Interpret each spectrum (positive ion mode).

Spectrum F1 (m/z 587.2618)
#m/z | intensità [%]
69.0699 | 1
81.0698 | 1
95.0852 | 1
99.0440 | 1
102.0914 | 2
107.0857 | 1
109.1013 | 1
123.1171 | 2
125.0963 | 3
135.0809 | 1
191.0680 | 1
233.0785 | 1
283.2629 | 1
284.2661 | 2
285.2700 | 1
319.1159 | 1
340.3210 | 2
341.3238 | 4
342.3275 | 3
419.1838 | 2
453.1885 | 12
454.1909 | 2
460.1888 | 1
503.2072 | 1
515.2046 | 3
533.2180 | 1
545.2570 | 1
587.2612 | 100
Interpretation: Best ion formula, uncertain: C33H40NaO8+. Confidence 0.59. Retention time: 7.5 min.
Peak formulas, by exact mass: 69.0699: C5H9+ | 81.0698: C6H9+ | 95.0852: C7H11+ | 99.0440: C5H7O2+ | 107.0857: C8H11+ | 109.1013: C8H13+ | 123.1171: C9H15+ | 125.0963: C8H13O+ | 135.0809: C9H11O+ | 191.0680: C9H12NaO3+ | 233.0785: C11H14NaO4+ | 319.1159: C15H20NaO6+ | 419.1838: C24H28NaO5+ | 453.1885: C24H30NaO7+ | 503.2072: C30H31O7+ | 515.2046: C29H32NaO7+ | 587.2612: precursor

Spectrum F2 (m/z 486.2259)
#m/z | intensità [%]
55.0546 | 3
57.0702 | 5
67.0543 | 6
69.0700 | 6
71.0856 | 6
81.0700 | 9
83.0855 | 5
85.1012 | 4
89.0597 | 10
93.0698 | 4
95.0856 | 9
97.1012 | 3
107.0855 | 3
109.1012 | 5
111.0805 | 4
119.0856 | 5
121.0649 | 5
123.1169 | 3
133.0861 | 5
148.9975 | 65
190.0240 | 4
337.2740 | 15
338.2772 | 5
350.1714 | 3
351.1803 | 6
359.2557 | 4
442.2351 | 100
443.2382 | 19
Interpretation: Best ion formula, uncertain: C28H33NNaO5+. Another ion of the same compound would help confirm this. Confidence 0.59. Retention time: 6.9 min.
Peak formulas, by exact mass: 57.0702: C4H9+ | 67.0543: C5H7+ | 69.0700: C5H9+ | 71.0856: C5H11+ | 81.0700: C6H9+ | 83.0855: C6H11+ | 95.0856: C7H11+ | 109.1012: C8H13+ | 119.0856: C9H11+ | 121.0649: C8H9O+ | 442.2351: C27H33NNaO3+

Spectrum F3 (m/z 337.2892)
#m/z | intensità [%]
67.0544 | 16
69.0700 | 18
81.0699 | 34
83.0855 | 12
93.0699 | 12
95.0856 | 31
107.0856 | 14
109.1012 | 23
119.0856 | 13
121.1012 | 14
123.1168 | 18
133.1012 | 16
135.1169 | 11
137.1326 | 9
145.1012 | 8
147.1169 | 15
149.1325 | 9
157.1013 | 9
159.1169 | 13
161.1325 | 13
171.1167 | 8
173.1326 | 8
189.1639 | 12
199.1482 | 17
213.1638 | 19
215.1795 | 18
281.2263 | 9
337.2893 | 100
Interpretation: Best ion formula, uncertain: C25H37+. Confidence 0.77. Retention time: 8.7 min.
Peak formulas, by exact mass: 67.0544: C5H7+ | 69.0700: C5H9+ | 81.0699: C6H9+ | 83.0855: C6H11+ | 93.0699: C7H9+ | 95.0856: C7H11+ | 107.0856: C8H11+ | 109.1012: C8H13+ | 119.0856: C9H11+ | 121.1012: C9H13+ | 123.1168: C9H15+ | 133.1012: C10H13+ | 135.1169: C10H15+ | 137.1326: C10H17+ | 145.1012: C11H13+ | 147.1169: C11H15+ | 149.1325: C11H17+ | 157.1013: C12H13+ | 159.1169: C12H15+ | 161.1325: C12H17+ | 171.1167: C13H15+ | 173.1326: C13H17+ | 189.1639: C14H21+ | 199.1482: C15H19+ | 213.1638: C16H21+ | 215.1795: C16H23+ | 281.2263: C21H29+ | 337.2893: precursor

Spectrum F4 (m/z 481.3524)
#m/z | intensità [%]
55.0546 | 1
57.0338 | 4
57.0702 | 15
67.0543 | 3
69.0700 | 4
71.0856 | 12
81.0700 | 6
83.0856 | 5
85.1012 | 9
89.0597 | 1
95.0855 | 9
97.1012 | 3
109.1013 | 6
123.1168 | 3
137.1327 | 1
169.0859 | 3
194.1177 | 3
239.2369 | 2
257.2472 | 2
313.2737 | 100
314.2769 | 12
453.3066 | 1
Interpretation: Best ion formula, uncertain: C28H49O6+. This spectrum alone may not be enough to confirm it. Confidence 0.73. Retention time: 9.4 min.
Peak formulas, by exact mass: 57.0702: C4H9+ | 71.0856: C5H11+ | 81.0700: C6H9+ | 83.0856: C6H11+ | 85.1012: C6H13+ | 95.0855: C7H11+ | 109.1013: C8H13+ | 313.2737: C19H37O3+

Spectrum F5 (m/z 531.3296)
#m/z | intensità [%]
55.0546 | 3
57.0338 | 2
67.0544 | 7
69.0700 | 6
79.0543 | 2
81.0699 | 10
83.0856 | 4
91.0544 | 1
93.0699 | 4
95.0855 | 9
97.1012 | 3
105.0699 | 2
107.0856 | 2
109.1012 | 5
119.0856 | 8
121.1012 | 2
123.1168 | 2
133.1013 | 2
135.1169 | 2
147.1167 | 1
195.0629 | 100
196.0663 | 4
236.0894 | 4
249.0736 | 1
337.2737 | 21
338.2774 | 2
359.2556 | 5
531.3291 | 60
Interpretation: Likely formula C29H48O7 ([M+Na]+, ion C29H48NaO7+). This scan alone may not settle the call. Confidence 0.89. Retention time: 8.6 min.
Peak formulas, by exact mass: 67.0544: C5H7+ | 69.0700: C5H9+ | 81.0699: C6H9+ | 83.0856: C6H11+ | 95.0855: C7H11+ | 109.1012: C8H13+ | 119.0856: C9H11+ | 195.0629: C8H12NaO4+ | 337.2737: C21H37O3+ | 359.2556: C21H36NaO3+ | 531.3291: precursor

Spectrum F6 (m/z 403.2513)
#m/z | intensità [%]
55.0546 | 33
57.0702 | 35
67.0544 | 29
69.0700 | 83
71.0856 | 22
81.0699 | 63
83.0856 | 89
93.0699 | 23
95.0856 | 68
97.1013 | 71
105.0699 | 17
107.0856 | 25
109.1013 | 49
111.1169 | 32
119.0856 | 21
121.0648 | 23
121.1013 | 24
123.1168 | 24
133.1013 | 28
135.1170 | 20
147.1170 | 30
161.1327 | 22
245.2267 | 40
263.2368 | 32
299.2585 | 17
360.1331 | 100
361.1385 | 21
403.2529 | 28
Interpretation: Fragments with one fitting formula: 161.1327 C12H17+, 147.1170 C11H15+, 135.1170 C10H15+, 133.1013 C10H13+, 123.1168 C9H15+, 121.1013 C9H13+, 121.0648 C8H9O+, 119.0856 C9H11+, 111.1169 C8H15+, 109.1013 C8H13+, 107.0856 C8H11+, 105.0699 C8H9+, 97.1013 C7H13+, 95.0856 C7H11+, 93.0699 C7H9+, 83.0856 C6H11+, 81.0699 C6H9+, 71.0856 C5H11+, 69.0700 C5H9+, 67.0544 C5H7+, 57.0702 C4H9+, 55.0546 C4H7+. Retention time: 7.1 min.

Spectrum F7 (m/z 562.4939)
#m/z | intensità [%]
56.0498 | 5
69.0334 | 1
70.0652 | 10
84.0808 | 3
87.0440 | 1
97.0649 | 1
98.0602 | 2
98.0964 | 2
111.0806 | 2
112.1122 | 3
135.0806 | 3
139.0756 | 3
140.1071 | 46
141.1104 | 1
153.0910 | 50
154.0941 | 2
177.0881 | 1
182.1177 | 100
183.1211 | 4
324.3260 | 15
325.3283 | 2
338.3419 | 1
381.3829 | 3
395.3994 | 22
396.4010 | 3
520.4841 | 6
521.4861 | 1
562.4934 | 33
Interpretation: Candidate ion formulas, none certain: C34H64N3O3+ (89% of fragment height). If right, neutral C34H63N3O3, [M+H]+. Assuming C34H64N3O3+: peaks explained: 520.4841 C32H62N3O2+, 395.3994 C25H51N2O+, 324.3260 C21H42NO+, 182.1177 C10H16NO2+, 153.0910 C9H13O2+, 140.1071 C8H14NO+, 70.0652 C4H8N+, 56.0498 C3H6N+. Retention time: 7.1 min.

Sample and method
Species: Alternaria
Mass spectrometer: Q Exactive
Study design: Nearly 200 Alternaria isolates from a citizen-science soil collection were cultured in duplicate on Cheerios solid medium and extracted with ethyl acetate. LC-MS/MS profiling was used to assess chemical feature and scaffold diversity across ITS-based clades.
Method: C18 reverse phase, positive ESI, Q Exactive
Material: fungal culture extract
Extract: ethyl acetate
Time: 3 weeks
Study: Chemical and Genetic Fungal Diversity
